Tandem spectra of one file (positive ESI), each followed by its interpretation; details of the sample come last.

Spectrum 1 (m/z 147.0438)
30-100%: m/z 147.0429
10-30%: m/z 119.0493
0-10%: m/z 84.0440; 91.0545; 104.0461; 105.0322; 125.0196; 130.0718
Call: Best ion formula, uncertain: C9H7O2+. A better scan would help confirm this. Retention 2.6 min.

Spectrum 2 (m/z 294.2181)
30-100%: m/z 206.1185 [C12H16NO2+ (C4H12N2 lost)]; 294.2173 [C16H28N3O2+ (precursor)]
10-30%: m/z 207.1197; 223.1462
0-10%: m/z 86.0965 [C5H12N+]; 101.0691; 114.0605; 149.0592 [C9H9O2+]; 190.0849; 277.1876
Call: Likely formula C16H27N3O2 ([M+H]+, ion C16H28N3O2+). Estimated probability 0.80. Retention 2.7 min.
Structure candidates for C16H27N3O2 [M+H]+, most likely first: 9% COc1cc(C(=O)NCCCNCCCCN)ccc1C (in silico) | 4% Cc1ccc(OCC(=O)NCCCNCCCCN)cc1 (in silico) | 3% COc1cccc(CC(=O)NCCCNCCCCN)c1 (in silico) | 84% something else

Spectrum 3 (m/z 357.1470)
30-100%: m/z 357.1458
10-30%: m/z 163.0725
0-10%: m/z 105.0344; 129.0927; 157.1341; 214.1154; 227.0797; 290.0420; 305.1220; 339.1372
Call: Best ion formula, uncertain: C19H21N2O5+. A better scan would help confirm this. Retention 2.7 min.

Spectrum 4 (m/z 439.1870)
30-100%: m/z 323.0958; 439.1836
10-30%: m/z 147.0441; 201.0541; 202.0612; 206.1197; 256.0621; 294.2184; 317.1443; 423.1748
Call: Best ion formula, uncertain: C24H27N2O6+. A better scan would help confirm this. Retention 2.7 min.

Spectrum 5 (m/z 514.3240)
30-100%: m/z 187.1066; 514.3246 [C24H44N5O7+ (precursor)]
10-30%: m/z 86.0965 [C5H12N+]; 188.1098; 197.1273; 300.1930 [C14H26N3O4+]; 310.2191 [C21H28NO+]
0-10%: m/z 142.1235 [C8H16NO+]; 169.1310; 406.7545
Call: Likely formula C24H43N5O7 ([M+H]+, ion C24H44N5O7+). Estimated probability 0.74. Retention 2.7 min.

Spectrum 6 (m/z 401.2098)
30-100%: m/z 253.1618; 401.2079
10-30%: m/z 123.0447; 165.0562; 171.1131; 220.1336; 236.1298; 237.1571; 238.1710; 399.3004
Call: Best ion formula, uncertain: C22H29N2O5+. A better scan would help confirm this. Retention 2.7 min.

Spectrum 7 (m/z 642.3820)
30-100%: m/z 242.1510 [C11H20N3O3+]; 642.3808 [C29H52N7O9+ (precursor)]
10-30%: m/z 187.1045; 197.1277 [C10H17N2O2+]; 214.1617; 343.1933; 438.2672; 456.2793
0-10%: m/z 197.0162; 325.1810
Call: Likely formula C29H51N7O9 ([M+H]+, ion C29H52N7O9+). A better scan would help confirm this. Estimated probability 0.85. Retention 2.8 min.

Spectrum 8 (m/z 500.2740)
30-100%: m/z 177.0539 [C10H9O3+]; 500.2768 [C27H38N3O6+ (precursor)]
10-30%: m/z 145.0303; 236.1251 [C8H18N3O5+]; 324.2258
0-10%: m/z 117.0334 [C8H5O+]; 164.0745; 306.2185 [C17H28N3O2+]; 308.2115 [C20H26N3+]; 325.2274
Call: Likely formula C27H37N3O6 ([M+H]+, ion C27H38N3O6+). Estimated probability 0.88. Retention 2.8 min.
Structure candidates for C27H37N3O6 [M+H]+, most likely first: 10% COc1cc(C=CC(=O)NCCCCNCCCNC(=O)CCc2ccc(O)c(OC)c2)ccc1O (in silico) | 5% COc1cc(C=CC(=O)NCCCCNCCCNC(O)C=Cc2ccc(O)c(OC)c2)ccc1O | 85% something else

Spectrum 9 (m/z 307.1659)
30-100%: m/z 164.0712 [C9H10NO2+]; 182.0828; 289.1537 [C16H21N2O3+ (H2O lost)]
10-30%: m/z 124.0756 [C7H10NO+]; 136.0750 [C8H10NO+]; 138.0952; 152.0723; 259.0379; 305.1367; 307.1664 [C16H23N2O4+ (precursor)]
Call: Likely formula C16H22N2O4 ([M+H]+, ion C16H23N2O4+). Estimated probability 0.80. Retention 2.8 min.

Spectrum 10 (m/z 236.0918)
30-100%: m/z 162.0556 [C9H8NO2+ (C3H6O2 lost)]; 190.0504 [C10H8NO3+ (C2H6O lost)]
10-30%: m/z 236.0944 [C12H14NO4+ (precursor)]
0-10%: m/z 105.0399; 116.0466; 148.0385 [C8H6NO2+ (C4H8O2 lost)]; 158.8938; 163.0600; 176.8694; 191.0506
Call: Likely formula C12H13NO4 ([M+H]+, ion C12H14NO4+). A better scan would help confirm this. Estimated probability 0.89. Retention 2.9 min.

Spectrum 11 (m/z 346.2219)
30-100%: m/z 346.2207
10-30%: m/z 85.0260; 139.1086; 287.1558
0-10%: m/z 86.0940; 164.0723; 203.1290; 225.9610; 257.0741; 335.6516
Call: Ion formula C17H32NO6+; adduct and structure open. A better scan would help confirm this. Retention 2.9 min.

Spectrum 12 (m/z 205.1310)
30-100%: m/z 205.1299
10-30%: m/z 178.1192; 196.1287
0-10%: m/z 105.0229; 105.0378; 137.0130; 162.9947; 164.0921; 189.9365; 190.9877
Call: Best ion formula, uncertain: C10H18N2NaO+. A better scan would help confirm this. Retention 3.0 min.

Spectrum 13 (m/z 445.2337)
30-100%: m/z 250.1440 [C14H20NO3+]; 267.1705 [C14H23N2O3+]; 445.2340 [C24H33N2O6+ (precursor)]
10-30%: m/z 137.0598 [C8H9O2+]
0-10%: m/z 138.0630; 179.0716 [C10H11O3+]; 249.1616; 251.1463; 268.1688 [C18H22NO+]
Call: [M+H]+ of C24H32N2O6; best candidate, uncertain: JBIR-94, COc1cc(CCC(=O)NCCCCNC(=O)CCc2ccc(O)c(OC)c2)ccc1O. Estimated probability 0.67. Retention 3.1 min.
Structure candidates for C24H32N2O6 [M+H]+, most likely first: 67% JBIR-94, COc1cc(CCC(=O)NCCCCNC(=O)CCc2ccc(O)c(OC)c2)ccc1O | 33% something else

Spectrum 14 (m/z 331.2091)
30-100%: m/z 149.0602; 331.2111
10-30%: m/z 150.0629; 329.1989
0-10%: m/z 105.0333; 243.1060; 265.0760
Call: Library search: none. Formula: undetermined. Retention 3.1 min.

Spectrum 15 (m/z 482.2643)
30-100%: m/z 336.2274 [C18H30N3O3+]; 482.2682 [C27H36N3O5+ (precursor)]
10-30%: m/z 147.0435 [C9H7O2+]; 206.1219; 318.2209 [C23H28N+]; 337.1066 [C20H17O5+]; 337.2304
0-10%: m/z 148.0466; 207.1161 [C16H15+]; 319.2204
Call: Likely formula C27H35N3O5 ([M+H]+, ion C27H36N3O5+). A better scan would help confirm this. Estimated probability 0.80. Retention 3.2 min.
Structure candidates for C27H35N3O5 [M+H]+, most likely first: 12% CC(=O)NCCCCN(CCCNC(=O)CCc1ccc(O)cc1)C(=O)C=Cc1ccc(O)cc1 (in silico) | 88% something else

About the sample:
Sample origin: Homo sapiens
Mass spectrometer: impact
Material: feces
Method: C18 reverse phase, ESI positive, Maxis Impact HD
Clinical group: healthy
Time: day 2
Extract: ethanol-water (9:1)
Title: Malawi Legume Study
Tags: Stool, metabolomics
MassIVE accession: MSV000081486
